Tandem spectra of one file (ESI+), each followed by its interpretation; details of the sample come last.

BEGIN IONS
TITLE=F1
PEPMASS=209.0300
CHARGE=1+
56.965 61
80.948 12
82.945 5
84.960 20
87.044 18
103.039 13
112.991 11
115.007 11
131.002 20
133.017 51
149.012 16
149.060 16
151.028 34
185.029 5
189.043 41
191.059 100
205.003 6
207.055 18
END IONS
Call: By mass alone: 103.039 C4H7O3+. Retention time: 35 s.

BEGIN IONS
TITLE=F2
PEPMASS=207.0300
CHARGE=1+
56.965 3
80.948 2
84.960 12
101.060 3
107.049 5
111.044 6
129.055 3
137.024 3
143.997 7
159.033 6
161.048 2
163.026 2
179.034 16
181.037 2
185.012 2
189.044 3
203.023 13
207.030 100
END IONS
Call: Tentative composition C10H7O5+. A better scan would help confirm this. Retention time: 44 s.

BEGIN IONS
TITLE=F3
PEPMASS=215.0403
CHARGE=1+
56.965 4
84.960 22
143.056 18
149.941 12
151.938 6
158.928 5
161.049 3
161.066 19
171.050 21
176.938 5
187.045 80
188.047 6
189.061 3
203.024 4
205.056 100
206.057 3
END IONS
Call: Losses from the precursor: CO to 187.045, CO2 to 171.050. Retention time: 46 s.

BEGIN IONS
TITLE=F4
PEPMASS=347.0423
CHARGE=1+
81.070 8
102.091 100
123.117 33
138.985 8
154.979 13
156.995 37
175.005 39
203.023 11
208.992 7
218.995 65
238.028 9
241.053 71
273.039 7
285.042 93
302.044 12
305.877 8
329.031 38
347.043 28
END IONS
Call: Losses from the precursor: H2O to 329.031. By mass alone: 123.117 C9H15+, 81.070 C6H9+. Candidate ion formulas, none certain: C15H12N2O6P+, score 0.10. Retention time: 47 s.

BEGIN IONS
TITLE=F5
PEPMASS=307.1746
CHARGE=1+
80.948 29
99.081 17 C6H11O+
101.060 8 C5H9O2+
109.065 38 C7H9O+ (C7H18O6 lost)
121.065 24 C8H9O+ (C6H18O6 lost)
123.080 35 C8H11O+ (C6H16O6 lost)
127.075 27 C7H11O2+ (C7H16O5 lost)
147.080 8 C10H11O+ (C4H16O6 lost)
161.097 8 C11H13O+ (C3H14O6 lost)
163.075 23 C10H11O2+ (C4H16O5 lost)
165.091 22 C10H13O2+ (C4H14O5 lost)
171.117 8 C13H15+ (CH12O7 lost)
175.112 8 C12H15O+ (C2H12O6 lost)
181.086 10
189.127 27 C13H17O+ (CH10O6 lost)
199.113 8
217.122 18 C14H17O2+ (H10O5 lost)
235.133 100 C14H19O3+ (H8O4 lost)
END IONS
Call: Likely formula C14H26O7 ([M+H]+, ion C14H27O7+). (p = 0.75). Retention time: 58 s.

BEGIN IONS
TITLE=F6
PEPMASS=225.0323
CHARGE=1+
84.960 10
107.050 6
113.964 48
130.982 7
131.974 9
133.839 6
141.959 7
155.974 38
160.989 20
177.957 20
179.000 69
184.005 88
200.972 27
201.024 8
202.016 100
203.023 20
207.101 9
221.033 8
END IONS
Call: Probably not a sample metabolite as such: iron adduct ion, FeC8H13N2O2+. (p = 0.86). Retention time: 67 s.

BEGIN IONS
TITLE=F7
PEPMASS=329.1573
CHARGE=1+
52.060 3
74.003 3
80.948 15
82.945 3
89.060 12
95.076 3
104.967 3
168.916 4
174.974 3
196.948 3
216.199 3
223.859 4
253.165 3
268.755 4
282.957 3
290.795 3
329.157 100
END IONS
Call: Tentative composition C14H26NaO7+. This ion alone may not settle the call. Retention time: 71 s.

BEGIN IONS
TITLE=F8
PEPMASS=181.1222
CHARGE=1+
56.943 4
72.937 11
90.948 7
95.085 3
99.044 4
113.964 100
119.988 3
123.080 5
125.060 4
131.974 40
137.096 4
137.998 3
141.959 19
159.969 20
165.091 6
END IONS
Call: Tentative composition C11H17O2+. May be an in-source fragment. Some main peaks are unassigned, so the spectrum may be mixed. Retention time: 88 s.

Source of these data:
Source given for the study: environmental samples
Acquired on: Q Exactive
Preparation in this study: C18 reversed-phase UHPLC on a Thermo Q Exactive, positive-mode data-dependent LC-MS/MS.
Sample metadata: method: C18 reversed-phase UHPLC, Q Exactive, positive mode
Title: EMP 500 Metabolomics
Keywords: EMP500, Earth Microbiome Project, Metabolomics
